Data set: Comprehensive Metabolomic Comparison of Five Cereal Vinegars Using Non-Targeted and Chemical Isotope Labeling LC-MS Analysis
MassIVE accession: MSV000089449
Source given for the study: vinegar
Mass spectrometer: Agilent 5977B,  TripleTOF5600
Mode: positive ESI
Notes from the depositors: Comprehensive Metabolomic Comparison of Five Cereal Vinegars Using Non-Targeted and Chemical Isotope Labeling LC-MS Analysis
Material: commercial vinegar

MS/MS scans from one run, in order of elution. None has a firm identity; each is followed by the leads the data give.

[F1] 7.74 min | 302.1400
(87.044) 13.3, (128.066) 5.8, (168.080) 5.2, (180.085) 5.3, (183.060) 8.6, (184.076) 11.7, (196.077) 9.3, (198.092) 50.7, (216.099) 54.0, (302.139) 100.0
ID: Ion formula probably C17H20NO4+.
Peak formulas, by exact mass: 302.139 C17H20NO4+ (precursor); 198.092 C13H12NO+; 196.077 C13H10NO+; 184.076 C12H10NO+; 87.044 C4H7O2+

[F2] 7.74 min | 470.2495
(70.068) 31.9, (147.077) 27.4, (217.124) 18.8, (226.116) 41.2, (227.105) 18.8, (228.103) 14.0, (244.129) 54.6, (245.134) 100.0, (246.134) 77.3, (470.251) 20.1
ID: Small ions: 147.077 C5H11N2O3+. No confident formula. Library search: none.

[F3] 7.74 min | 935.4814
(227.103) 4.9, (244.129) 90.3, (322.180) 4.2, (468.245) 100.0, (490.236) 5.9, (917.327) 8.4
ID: C42H67N10O14+; most likely C21H33N5O7 as [2M+H]+. No structure assigned. Class: Polypeptides. Another ion of the same compound would help confirm this.

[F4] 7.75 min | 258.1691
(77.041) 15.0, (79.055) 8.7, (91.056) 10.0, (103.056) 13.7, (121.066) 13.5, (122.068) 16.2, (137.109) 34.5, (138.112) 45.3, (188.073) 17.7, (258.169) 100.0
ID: Small ions: 79.055 C6H7+. No confident formula. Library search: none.

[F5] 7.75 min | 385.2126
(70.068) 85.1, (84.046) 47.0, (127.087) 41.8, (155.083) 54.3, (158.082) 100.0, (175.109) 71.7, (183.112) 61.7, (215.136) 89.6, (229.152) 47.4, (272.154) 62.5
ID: No confident formula. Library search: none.

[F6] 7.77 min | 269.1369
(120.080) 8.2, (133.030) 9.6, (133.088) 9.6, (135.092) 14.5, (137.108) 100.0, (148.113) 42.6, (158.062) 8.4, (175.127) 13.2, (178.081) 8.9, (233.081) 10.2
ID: Small ions: 148.113 C10H14N+, 137.108 C8H13N2+, 135.092 C8H11N2+. No confident formula. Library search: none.

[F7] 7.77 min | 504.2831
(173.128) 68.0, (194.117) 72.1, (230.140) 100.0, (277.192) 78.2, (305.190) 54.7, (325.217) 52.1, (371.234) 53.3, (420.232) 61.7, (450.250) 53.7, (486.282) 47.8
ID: No confident formula. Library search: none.

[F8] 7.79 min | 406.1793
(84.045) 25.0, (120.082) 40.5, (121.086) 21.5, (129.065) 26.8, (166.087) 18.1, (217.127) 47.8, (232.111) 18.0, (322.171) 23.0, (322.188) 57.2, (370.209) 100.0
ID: Small ions: 121.086 C5H13O3+, 120.082 C8H10N+, 84.045 C4H6NO+. No confident formula. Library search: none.

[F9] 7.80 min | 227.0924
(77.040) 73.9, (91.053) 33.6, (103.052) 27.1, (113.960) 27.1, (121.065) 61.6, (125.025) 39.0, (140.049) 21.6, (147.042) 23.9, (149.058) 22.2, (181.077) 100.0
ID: Small ions: 77.040 C6H5+. Candidate ion formulas, none certain: C12H11N4O+ (43% of fragment height). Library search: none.

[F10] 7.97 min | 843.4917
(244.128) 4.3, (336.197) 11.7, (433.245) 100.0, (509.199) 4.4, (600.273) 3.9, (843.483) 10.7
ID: C40H68N8NaO10+; most likely C20H34N4O5 as [2M+Na]+. No structure assigned. Class: Polypeptides. Another ion of the same compound would help confirm this.

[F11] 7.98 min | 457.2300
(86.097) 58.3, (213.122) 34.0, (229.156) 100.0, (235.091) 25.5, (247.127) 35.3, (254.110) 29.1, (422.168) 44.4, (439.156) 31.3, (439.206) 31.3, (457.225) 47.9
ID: Composition C20H33N4O8+; not identified further. Another ion of the same compound would help confirm this.

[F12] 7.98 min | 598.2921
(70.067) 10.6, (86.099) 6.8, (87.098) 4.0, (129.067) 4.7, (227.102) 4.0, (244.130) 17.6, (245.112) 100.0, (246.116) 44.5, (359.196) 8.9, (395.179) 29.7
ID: C26H41N6O10+; most likely C26H40N6O10 as [M+H]+. No structure assigned. What was isolated is the M+1 isotope of that ion.

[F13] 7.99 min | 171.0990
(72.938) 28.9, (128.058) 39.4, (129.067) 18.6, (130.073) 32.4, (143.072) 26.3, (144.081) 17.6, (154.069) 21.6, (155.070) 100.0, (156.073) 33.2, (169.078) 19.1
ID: Ion formula probably C12H12N+. What was isolated is the M+1 isotope of that ion.

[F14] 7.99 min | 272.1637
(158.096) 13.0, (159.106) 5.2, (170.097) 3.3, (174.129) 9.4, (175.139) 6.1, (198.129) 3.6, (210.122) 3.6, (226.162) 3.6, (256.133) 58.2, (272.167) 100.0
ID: Candidate ion formulas, none certain: C17H22NO2+ (48% of fragment height). Top candidate: [M+H]+ of C17H21NO2. Assuming C17H22NO2+: assigned ions: 256.133 C16H18NO2+, 198.129 C14H16N+, 174.129 C12H16N+, 170.097 C12H12N+, 158.096 C11H12N+. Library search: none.

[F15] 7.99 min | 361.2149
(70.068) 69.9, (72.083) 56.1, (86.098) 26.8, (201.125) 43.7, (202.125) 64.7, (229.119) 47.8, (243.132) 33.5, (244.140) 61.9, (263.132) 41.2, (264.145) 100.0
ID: Small ions: 86.098 C5H12N+. No confident formula. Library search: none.

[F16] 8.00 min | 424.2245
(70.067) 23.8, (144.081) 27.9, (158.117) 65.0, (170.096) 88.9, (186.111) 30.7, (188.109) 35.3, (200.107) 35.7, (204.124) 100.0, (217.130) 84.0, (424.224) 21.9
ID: Small ions: 170.096 C12H12N+, 144.081 C10H10N+. No confident formula. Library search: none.

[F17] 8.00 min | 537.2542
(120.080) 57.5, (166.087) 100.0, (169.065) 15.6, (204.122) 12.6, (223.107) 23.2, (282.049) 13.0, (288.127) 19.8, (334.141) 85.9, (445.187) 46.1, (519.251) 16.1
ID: No confident formula. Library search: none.

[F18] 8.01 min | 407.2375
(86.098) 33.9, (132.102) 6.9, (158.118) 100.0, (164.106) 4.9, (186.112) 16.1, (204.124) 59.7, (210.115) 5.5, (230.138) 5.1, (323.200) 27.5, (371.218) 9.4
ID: C18H35N2O8+; most likely C9H17NO4 as [2M+H]+. No structure assigned. Another ion of the same compound would help confirm this.
Peak formulas, by exact mass: 371.218 C18H31N2O6+; 230.138 C11H20NO4+; 204.124 C9H18NO4+; 186.112 C9H16NO3+; 158.118 C8H16NO2+; 132.102 C6H14NO2+

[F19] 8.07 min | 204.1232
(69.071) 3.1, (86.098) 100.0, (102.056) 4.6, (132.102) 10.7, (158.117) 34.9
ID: Ion formula probably C9H18NO4+. Another ion of the same compound would help confirm this. Much of the strong signal is not assigned to this ion.

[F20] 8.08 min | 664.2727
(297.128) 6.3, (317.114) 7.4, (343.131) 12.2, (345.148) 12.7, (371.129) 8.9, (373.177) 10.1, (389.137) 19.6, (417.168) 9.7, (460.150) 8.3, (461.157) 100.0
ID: Candidate ion formulas, none certain: C29H47NO14P+ (100% of fragment height). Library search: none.

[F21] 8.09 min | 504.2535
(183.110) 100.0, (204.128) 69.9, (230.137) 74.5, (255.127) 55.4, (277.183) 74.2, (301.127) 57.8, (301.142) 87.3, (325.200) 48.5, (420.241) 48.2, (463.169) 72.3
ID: No confident formula. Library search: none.

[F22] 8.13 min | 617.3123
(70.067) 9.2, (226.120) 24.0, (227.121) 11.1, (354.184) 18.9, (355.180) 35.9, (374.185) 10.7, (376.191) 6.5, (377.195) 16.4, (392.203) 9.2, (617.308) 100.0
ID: Tentatively NC(=O)CCC(NC(=O)C1CCCN1)C(=O)NC(CCC(N)=O)C(=O)N1CCCC1C(=O)NC(Cc1ccccc1)C(=O)O or a related isomer (C29H41N7O8, [M+H]+). Class: Polypeptides. What was isolated is the M+1 isotope of that ion.

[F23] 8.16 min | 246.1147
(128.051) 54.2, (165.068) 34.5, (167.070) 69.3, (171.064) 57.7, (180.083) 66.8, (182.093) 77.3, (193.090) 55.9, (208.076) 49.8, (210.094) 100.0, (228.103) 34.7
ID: Precursor loses 2 H2O to 210.094. Small ions: 128.051 C9H6N+. No confident formula. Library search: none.

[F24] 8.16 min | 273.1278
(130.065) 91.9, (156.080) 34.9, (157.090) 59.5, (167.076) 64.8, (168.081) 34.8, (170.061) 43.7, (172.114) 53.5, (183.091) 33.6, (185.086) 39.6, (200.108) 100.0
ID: No confident formula. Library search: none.

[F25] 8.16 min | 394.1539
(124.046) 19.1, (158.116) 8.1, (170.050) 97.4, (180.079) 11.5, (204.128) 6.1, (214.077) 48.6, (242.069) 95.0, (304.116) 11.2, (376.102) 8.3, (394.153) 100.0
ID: No confident formula. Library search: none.

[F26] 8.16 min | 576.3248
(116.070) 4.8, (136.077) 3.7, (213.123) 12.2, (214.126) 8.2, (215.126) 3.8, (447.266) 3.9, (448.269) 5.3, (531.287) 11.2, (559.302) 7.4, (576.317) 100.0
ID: Precursor loses NH3 to 559.302. Small ions: 136.077 C8H10NO+, 116.070 C5H10NO2+. No confident formula. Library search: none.

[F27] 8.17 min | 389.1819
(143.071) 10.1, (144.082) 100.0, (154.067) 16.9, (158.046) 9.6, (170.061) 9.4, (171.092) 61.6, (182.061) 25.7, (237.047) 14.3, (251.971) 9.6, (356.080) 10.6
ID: Small ions: 144.082 C10H10N+, 143.071 C7H11O3+. Candidate ion formulas, none certain: C19H25N4O5+ (66% of fragment height). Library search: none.

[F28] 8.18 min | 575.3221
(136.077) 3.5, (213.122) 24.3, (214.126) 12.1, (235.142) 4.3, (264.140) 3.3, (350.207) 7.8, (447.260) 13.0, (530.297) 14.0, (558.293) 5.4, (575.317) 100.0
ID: Small ions: 136.077 C8H10NO+. No confident formula. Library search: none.

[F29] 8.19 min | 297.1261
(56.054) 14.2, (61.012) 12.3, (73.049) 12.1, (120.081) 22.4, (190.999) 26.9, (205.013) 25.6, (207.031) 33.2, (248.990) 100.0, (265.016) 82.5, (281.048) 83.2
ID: Reads as siloxane background ion. This scan alone may not settle the call.

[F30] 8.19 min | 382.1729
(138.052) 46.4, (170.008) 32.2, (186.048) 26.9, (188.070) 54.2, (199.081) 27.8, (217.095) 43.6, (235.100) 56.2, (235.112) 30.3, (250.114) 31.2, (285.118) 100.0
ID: No confident formula. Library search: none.

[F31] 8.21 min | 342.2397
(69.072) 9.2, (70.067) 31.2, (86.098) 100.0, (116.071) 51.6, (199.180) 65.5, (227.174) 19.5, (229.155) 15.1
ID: Ion formula probably C17H32N3O4+. This scan alone may not settle the call.

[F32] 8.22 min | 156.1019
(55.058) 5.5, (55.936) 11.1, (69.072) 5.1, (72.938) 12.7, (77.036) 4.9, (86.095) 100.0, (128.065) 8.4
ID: Composition C8H14NO2+; not identified further. Another ion of the same compound would help confirm this.

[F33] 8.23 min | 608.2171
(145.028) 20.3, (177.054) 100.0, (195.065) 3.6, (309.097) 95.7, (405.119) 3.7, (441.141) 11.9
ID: C25H38NO16+; most likely C25H34O16 as [M+NH4]+. No structure assigned. Class: Cinnamic acids and derivatives.
Structure candidates for C25H34O16 [M+NH4]+, most likely first: 0.05 COc1cc(C=CC(=O)OCC2OC(OC3C(O)COC(OC(CO)C(O)C(O)C=O)C3O)C(O)C2O)ccc1O; 0.05 COc1cc(C=CC(=O)OCC2OC(OC3C(O)COC(OC4COC(O)C(O)C4O)C3O)C(O)C2O)ccc1O; 0.90 something else
Peak formulas, by exact mass: 441.141 C20H25O11+; 309.097 C15H17O7+; 145.028 C9H5O2+

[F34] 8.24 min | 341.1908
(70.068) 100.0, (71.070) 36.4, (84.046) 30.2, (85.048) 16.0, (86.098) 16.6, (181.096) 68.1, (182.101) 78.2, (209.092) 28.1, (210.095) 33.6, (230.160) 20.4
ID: Ion formula probably C16H26N3O5+. What was isolated is the M+1 isotope of that ion.
